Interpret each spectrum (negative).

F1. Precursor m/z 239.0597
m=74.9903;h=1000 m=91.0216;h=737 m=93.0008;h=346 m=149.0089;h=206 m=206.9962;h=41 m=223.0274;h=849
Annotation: Precursor loses C6H10O4 to 93.0008. Tentative formulas, best first: C8H15O6S- (79% of fragment height). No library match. Elutes at 0.9 min. Collision energy 35.

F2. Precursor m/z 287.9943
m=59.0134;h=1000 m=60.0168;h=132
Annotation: By mass alone: 59.0134 C2H3O2-. Tentative formulas, best first: C8H8N3O5P2- (58% of fragment height). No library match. Elutes at 0.9 min. Collision energy 35.

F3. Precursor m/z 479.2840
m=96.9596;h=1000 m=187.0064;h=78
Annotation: Ion C27H43O5S-, likely [M-H]- of C27H44O5S; structure open. Likely class: Steroids and steroid derivatives. A better scan would help confirm this. (p = 0.73). Elutes at 0.9 min. Collision energy 35.
Chance of each structure for C27H44O5S [M-H]-: 0.10 CC(C)CCCC(C)C1CCC2C3C(=O)C=C4CC(OS(=O)(=O)O)CCC4(C)C3CCC12C; 0.04 CC(CCCC(C)C1CCC2C3=CCC4CC(=O)CCC4(C)C3CCC21C)COS(=O)(=O)O; 0.04 C=C1CCC(O)CC1=CC=C1CCCC2(C)C1CCC2C(C)CCCC(C)(C)OS(=O)(=O)O; 0.82 something else

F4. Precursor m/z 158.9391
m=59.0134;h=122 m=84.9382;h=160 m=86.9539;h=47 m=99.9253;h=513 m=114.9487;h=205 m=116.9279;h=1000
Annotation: Reads as inorganic or metal-containing ion. (p = 0.80). Elutes at 0.9 min. Collision energy 35.

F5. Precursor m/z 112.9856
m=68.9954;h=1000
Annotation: Precursor loses CO2 to 68.9954. Tentatively Trifluoroacetic acid, O=C(O)C(F)(F)F (C2HF3O2, [M-H]-). Likely class: Carboxylic acids and derivatives. (p = 0.65). Elutes at 1.0 min. Collision energy 35.
Chance of each structure for C2HF3O2 [M-H]-: 0.65 Trifluoroacetic acid, O=C(O)C(F)(F)F; 0.07 2,2-difluoro-2-hydroxyacetyl fluoride, O=C(F)C(O)(F)F; 0.04 3,3,4-trifluorodioxetane, FC1OOC1(F)F; 0.24 something else

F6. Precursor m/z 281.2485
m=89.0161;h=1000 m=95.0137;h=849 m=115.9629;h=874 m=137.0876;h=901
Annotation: Ion formula probably C18H33O2-. Some main peaks are unassigned, so the spectrum may be mixed. Elutes at 1.0 min. Collision energy 35.

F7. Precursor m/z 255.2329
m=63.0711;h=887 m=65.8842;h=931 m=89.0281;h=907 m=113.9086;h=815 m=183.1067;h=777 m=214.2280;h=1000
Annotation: Ion formula probably C16H31O2-. Some main peaks are unassigned, so the spectrum may be mixed. Elutes at 1.0 min. Collision energy 35.

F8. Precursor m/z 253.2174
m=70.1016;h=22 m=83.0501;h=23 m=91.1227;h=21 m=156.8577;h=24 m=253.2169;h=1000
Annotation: Ion formula C16H29O2-; adduct and structure open. May be an in-source fragment. Elutes at 1.0 min. Collision energy 35.

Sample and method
Sample origin: Homo sapiens
Acquired on: Thermo Orbitrap Fusion Lumos Tribrid
Preparation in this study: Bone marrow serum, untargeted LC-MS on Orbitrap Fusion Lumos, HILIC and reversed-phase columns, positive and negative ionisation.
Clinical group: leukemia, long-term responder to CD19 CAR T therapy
Method: HILIC negative
Material: bone marrow serum
Treatment: CD19 CAR T cell therapy
Time: day 28 after CAR T infusion
Dataset: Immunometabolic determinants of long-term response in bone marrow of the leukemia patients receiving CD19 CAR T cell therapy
